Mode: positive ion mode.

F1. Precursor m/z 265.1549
abundant, over 30%: 265.1541 [precursor]
less abundant, 10 to 30%: 247.1078
low abundance, up to 10%: 248.1277 248.0912 247.1441 [C14H19N2O2+ loss of H2O] 237.1244 [C12H17N2O3+ loss of C2H4] 233.1283 [C13H17N2O2+ loss of CH4O] 233.0914 230.0145 221.1285 [C12H17N2O2+ loss of C2H4O] 220.0969 [C12H14NO3+ loss of C2H7N] 219.1490 [C13H19N2O+ loss of CH2O2] 219.1118 219.1013 [C13H15O3+ loss of CH6N2] 205.0970 [C11H13N2O2+ loss of C3H8O] 205.0858 [C12H13O3+ loss of C2H8N2] 191.0815 [C10H11N2O2+ loss of C4H10O] 176.1069 [C11H14NO+ loss of C3H7NO2]
Result: The ion is C14H21N2O3+. It comes off at 3.5 min.

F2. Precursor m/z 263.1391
abundant, over 30%: 263.1386 [precursor]
less abundant, 10 to 30%: 245.1287 [C14H17N2O2+ loss of H2O]
low abundance, up to 10%: 245.0926 245.0806 235.1085 [C12H15N2O3+ loss of C2H4] 231.1129 [C13H15N2O2+ loss of CH4O] 220.9571 219.1495 [C13H19N2O+ loss of CO2] 219.1133 [C12H15N2O2+ loss of C2H4O] 218.1179 [C13H16NO2+ loss of CH3NO] 217.1340 [C13H17N2O+ loss of CH2O2] 217.0975 [C12H13N2O2+ loss of C2H6O] 217.0860 [C13H13O3+ loss of CH6N2] 203.1183 [C12H15N2O+ loss of C2H4O2] 203.0816 [C11H11N2O2+ loss of C3H8O] 203.0703 [C12H11O3+ loss of C2H8N2] 189.1023 [C11H13N2O+ loss of C3H6O2] 189.0912 [C12H13O2+ loss of C2H6N2O]
Result: Ion C14H19N2O3+, likely [M+H]+ of C14H18N2O3; structure open. It comes off at 3.8 min.

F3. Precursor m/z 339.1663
abundant, over 30%: 339.1681 [precursor] 226.0823 [C9H12N3O4+]
low abundance, up to 10%: 321.1585 321.1094 295.1772 [C14H23N4O3+ loss of CO2] 293.1629 [C14H21N4O3+ loss of CH2O2] 293.1143 277.1662 [C14H21N4O2+ loss of CH2O3] 267.1816 [C13H23N4O2+ loss of C2O3] 250.1548 249.1711 [C13H21N4O+ loss of C2H2O4] 236.0663 209.0556 [C9H9N2O4+] 182.0925 170.0921 164.0819 154.0974 [C7H12N3O+] 153.0660 [C7H9N2O2+]
Result: Ion formula probably C15H23N4O5+. A better scan would help confirm this. It comes off at 3.4 min.

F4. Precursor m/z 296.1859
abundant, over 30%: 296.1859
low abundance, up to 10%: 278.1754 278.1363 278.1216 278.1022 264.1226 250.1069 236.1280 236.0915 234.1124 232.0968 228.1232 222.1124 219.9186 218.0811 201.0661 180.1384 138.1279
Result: Ion formula probably C16H26NO4+. A better scan would help confirm this. It comes off at 3.5 min.

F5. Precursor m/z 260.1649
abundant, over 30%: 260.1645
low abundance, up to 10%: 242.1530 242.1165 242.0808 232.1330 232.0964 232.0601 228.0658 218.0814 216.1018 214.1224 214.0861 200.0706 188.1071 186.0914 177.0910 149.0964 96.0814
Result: Ion formula probably C16H22NO2+. It comes off at 4.0 min.

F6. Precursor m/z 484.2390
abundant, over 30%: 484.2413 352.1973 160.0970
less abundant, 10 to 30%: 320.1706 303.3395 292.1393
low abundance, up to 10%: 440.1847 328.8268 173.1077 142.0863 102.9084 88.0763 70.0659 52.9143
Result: Losses from the precursor: C5H8O4 to 352.1973. Candidate ion formulas, none certain: C20H38NO12+, score 0.82. If C20H38NO12+: peaks explained: 352.1973 C15H30NO8+, 320.1706 C14H26NO7+, 292.1393 C12H22NO7+, 160.0970 C7H14NO3+. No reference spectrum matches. It comes off at 3.4 min.

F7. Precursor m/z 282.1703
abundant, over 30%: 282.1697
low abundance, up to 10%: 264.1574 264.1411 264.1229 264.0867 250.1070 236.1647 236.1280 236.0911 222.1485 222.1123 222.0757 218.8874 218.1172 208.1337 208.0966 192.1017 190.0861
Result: Ion C15H24NO4+, likely [M+H]+ of C15H23NO4; structure open. It comes off at 3.9 min.

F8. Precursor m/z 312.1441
abundant, over 30%: 312.1450 [precursor]
less abundant, 10 to 30%: 294.1692 294.1317 294.0990 266.1382 266.1022 [C13H16NO5+ loss of C2H6O] 203.1064 [C13H15O2+]
low abundance, up to 10%: 303.3344 294.1162 276.1232 [C15H18NO4+ loss of 2 H2O] 252.1603 252.1239 [C13H18NO4+ loss of C2H4O2] 248.1292 [C14H18NO3+ loss of CH2O2 + H2O] 238.1078 [C12H16NO4+ loss of C3H6O2] 234.1130 [C13H16NO3+ loss of C2H6O3] 220.0972 [C12H14NO3+ loss of C3H8O3] 180.1026 [C10H14NO2+] 175.1124 [C12H15O+]
Result: Ion C15H22NO6+, likely [M+H]+ of C15H21NO6; structure open. It comes off at 3.7 min.
Possible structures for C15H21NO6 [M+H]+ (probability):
- 0.31 Domoic acid, CC(=CC=CC(C)C(=O)O)C1CNC(C(=O)O)C1CC(=O)O
- 0.69 other

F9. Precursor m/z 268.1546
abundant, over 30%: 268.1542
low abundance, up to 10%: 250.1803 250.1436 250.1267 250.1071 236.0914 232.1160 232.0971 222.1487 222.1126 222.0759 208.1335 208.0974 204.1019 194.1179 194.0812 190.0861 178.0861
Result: The ion is C14H22NO4+. It comes off at 3.4 min.

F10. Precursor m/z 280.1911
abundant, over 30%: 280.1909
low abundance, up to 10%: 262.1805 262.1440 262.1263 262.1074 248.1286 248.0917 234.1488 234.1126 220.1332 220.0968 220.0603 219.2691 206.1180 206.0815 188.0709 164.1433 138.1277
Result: Ion formula probably C16H26NO3+. The call may need more than this one scan. It comes off at 3.9 min.

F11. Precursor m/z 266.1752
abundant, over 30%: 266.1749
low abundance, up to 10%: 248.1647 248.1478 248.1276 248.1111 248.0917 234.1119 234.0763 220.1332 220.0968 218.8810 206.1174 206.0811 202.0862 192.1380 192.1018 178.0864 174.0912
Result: Ion formula probably C15H24NO3+. It comes off at 3.8 min.

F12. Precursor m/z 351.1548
abundant, over 30%: 351.1560 [precursor]
less abundant, 10 to 30%: 333.1442
low abundance, up to 10%: 334.1289 [C17H20NO6+ loss of NH3] 333.1111 323.1244 [C15H19N2O6+ loss of C2H4] 319.1294 [C16H19N2O5+ loss of CH4O] 315.1348 [C17H19N2O4+ loss of 2 H2O] 307.1661 [C16H23N2O4+ loss of CO2] 305.1513 [C16H21N2O4+ loss of CH2O2] 305.1173 303.3449 301.1187 [C16H17N2O4+ loss of CH6O2] 291.1343 [C15H19N2O4+ loss of C2H4O2] 291.0984 [C14H15N2O5+ loss of C3H8O] 289.1546 [C16H21N2O3+ loss of CH2O3] 287.1397 [C16H19N2O3+ loss of CH2O2 + H2O] 277.1189 [C14H17N2O4+ loss of C3H6O2] 124.0763 [C7H10NO+]
Result: Ion formula probably C17H23N2O6+. It comes off at 3.7 min.

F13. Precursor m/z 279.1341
abundant, over 30%: 279.1338 [precursor]
less abundant, 10 to 30%: 261.1235 [C14H17N2O3+ loss of H2O]
low abundance, up to 10%: 262.1070 261.0886 251.1041 [C12H15N2O4+ loss of C2H4] 247.1078 [C13H15N2O3+ loss of CH4O] 235.1436 234.1119 233.1280 233.0925 233.0801 219.1120 219.0767 219.0561 218.1174 [C13H16NO2+ loss of CH3NO2] 205.0972 187.0754 163.0865 [C9H11N2O+]
Result: Ion formula probably C14H19N2O4+. It comes off at 3.8 min.

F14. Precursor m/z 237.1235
abundant, over 30%: 237.1230 [precursor]
less abundant, 10 to 30%: 219.1127 [C12H15N2O2+ loss of H2O] 205.0972 [C11H13N2O2+ loss of CH4O]
low abundance, up to 10%: 220.0950 219.1488 219.0764 219.0646 209.0947 195.1137 [C10H15N2O2+ loss of C2H2O] 195.0648 192.1014 191.1174 191.0697 177.1018 177.0657 [C9H9N2O2+ loss of C3H8O] 177.0543 [C10H9O3+ loss of C2H8N2] 163.0862 [C9H11N2O+ loss of C3H6O2] 163.0752 [C10H11O2+ loss of C2H6N2O]
Result: The ion is C12H17N2O3+. A better scan would help confirm this. It comes off at 3.7 min.

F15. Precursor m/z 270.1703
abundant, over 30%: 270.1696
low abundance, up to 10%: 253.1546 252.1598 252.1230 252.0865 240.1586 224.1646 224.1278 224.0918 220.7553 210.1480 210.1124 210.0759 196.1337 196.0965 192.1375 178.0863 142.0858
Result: The ion is C14H24NO4+. It comes off at 3.6 min.

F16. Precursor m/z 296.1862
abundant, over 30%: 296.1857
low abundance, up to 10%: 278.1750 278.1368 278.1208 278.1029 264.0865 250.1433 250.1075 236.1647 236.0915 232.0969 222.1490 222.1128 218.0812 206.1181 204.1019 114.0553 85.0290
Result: Ion formula probably C16H26NO4+. A better scan would help confirm this. It comes off at 4.0 min.

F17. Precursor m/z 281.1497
abundant, over 30%: 281.1494 [precursor]
less abundant, 10 to 30%: 263.1390 [C14H19N2O3+ loss of H2O] 245.1286 [C14H17N2O2+ loss of 2 H2O]
low abundance, up to 10%: 266.9982 264.1223 263.1034 253.1199 [C12H17N2O4+ loss of C2H4] 253.0856 253.0279 249.1232 [C13H17N2O3+ loss of CH4O] 249.0856 237.1247 [C12H17N2O3+ loss of C2H4O] 236.1276 235.1087 [C12H15N2O3+ loss of C2H6O] 221.0912 162.0408 136.0621 91.0579
Result: Ion formula probably C14H21N2O4+. A better scan would help confirm this. It comes off at 3.4 min.

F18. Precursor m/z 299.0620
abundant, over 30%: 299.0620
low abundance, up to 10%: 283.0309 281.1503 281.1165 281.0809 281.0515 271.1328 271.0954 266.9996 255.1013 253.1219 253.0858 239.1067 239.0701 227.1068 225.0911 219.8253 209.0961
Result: Losses from the precursor: H2O to 281.0515. Formula: undetermined. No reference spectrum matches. It comes off at 3.7 min.

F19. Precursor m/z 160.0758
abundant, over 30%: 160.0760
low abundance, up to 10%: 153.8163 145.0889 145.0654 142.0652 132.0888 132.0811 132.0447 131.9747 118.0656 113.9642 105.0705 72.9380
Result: Ion C10H10NO+, likely [M+H]+ of C10H9NO; structure open. It comes off at 3.4 min.

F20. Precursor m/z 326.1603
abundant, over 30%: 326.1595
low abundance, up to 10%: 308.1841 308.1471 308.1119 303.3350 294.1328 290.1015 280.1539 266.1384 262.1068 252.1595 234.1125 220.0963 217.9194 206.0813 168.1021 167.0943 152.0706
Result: Ion formula probably C16H24NO6+. It comes off at 3.4 min.

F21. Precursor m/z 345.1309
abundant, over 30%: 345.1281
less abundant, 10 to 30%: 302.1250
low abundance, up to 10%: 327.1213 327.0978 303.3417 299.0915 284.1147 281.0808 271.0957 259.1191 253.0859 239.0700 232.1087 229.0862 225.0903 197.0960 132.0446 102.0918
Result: Losses from the precursor: H2O to 327.1213, HNCO to 302.1250. By mass alone: 102.0918 C5H12NO+. Formula: undetermined. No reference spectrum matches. It comes off at 3.8 min.

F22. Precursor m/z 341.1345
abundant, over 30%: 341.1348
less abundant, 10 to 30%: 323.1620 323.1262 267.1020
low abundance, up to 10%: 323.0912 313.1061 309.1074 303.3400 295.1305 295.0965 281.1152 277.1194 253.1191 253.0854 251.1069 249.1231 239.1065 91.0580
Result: Ion formula probably C15H21N2O7+. It comes off at 3.9 min.

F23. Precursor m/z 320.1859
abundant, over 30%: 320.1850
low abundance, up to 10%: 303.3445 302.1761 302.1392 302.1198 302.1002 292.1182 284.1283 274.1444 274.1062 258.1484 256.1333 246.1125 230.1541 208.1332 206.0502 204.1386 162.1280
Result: Ion C18H26NO4+, likely [M+H]+ of C18H25NO4; structure open. It comes off at 3.4 min.

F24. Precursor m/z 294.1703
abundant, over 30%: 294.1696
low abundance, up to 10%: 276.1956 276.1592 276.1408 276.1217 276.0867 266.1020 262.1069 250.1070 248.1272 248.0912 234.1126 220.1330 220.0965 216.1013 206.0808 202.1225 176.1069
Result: Ion formula probably C16H24NO4+. It comes off at 3.8 min.

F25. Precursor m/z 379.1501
abundant, over 30%: 379.1511 [precursor]
less abundant, 10 to 30%: 361.1404 [C18H21N2O6+ loss of H2O] 361.1060
low abundance, up to 10%: 362.1228 361.1781 351.1199 [C16H19N2O7+ loss of C2H4] 347.1244 [C17H19N2O6+ loss of CH4O] 343.1314 [C18H19N2O5+ loss of 2 H2O] 333.1461 [C17H21N2O5+ loss of CH2O2] 333.1118 319.1304 [C16H19N2O5+ loss of C2H4O2] 315.1337 305.1163 303.3425 301.1190 [C16H17N2O4+ loss of C2H6O3] 287.1044 [C15H15N2O4+ loss of C3H8O3] 273.1252 [C15H17N2O3+] 269.0808 [C16H13O4+]
Result: Ion formula probably C18H23N2O7+. A better scan would help confirm this. It comes off at 3.8 min.

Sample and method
Listed for the study as a whole: Synechococcus, environmental samples
Mass spectrometer: Orbitrap QExactive HF
Preparation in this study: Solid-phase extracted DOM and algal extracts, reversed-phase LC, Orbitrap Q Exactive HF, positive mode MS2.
Material: marine DOM
Dataset: DOM Interlab-LCMS 2021 - lab15
